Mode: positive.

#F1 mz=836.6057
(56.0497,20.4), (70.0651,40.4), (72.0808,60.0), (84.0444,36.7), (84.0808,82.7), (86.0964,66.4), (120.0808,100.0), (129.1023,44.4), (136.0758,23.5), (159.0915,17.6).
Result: Fragments with one fitting formula: 159.0915 C10H11N2+, 136.0758 C8H10NO+, 129.1023 C6H13N2O+, 120.0808 C8H10N+, 86.0964 C5H12N+, 84.0808 C5H10N+, 84.0444 C4H6NO+, 72.0808 C4H10N+, 70.0651 C4H8N+, 56.0497 C3H6N+. Formula: undetermined. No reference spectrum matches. Elutes at 4.7 min.

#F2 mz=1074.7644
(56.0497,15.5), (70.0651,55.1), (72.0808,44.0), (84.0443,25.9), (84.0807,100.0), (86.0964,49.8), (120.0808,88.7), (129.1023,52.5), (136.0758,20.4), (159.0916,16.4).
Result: Fragments with one fitting formula: 159.0916 C10H11N2+, 136.0758 C8H10NO+, 129.1023 C6H13N2O+, 120.0808 C8H10N+, 86.0964 C5H12N+, 84.0807 C5H10N+, 84.0443 C4H6NO+, 72.0808 C4H10N+, 70.0651 C4H8N+, 56.0497 C3H6N+. Formula: undetermined. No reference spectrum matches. Elutes at 4.7 min.

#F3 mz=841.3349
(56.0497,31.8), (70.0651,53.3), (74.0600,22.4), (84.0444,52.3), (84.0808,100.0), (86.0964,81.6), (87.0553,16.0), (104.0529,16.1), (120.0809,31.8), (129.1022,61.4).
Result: Fragments with one fitting formula: 129.1022 C6H13N2O+, 120.0809 C8H10N+, 87.0553 C3H7N2O+, 86.0964 C5H12N+, 84.0808 C5H10N+, 84.0444 C4H6NO+, 74.0600 C3H8NO+, 70.0651 C4H8N+, 56.0497 C3H6N+. Formula: undetermined. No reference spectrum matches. Elutes at 4.7 min.

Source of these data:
Sample origin: Mus musculus
MS platform: Q Exactive
Preparation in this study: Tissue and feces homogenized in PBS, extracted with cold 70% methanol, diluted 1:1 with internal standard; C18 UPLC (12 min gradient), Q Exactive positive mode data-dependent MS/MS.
Material: ileum
Extract: 70% methanol
Dataset: BAAT knockout mouse metabolome
Tags: Mouse, bile acid, BAAT
MassIVE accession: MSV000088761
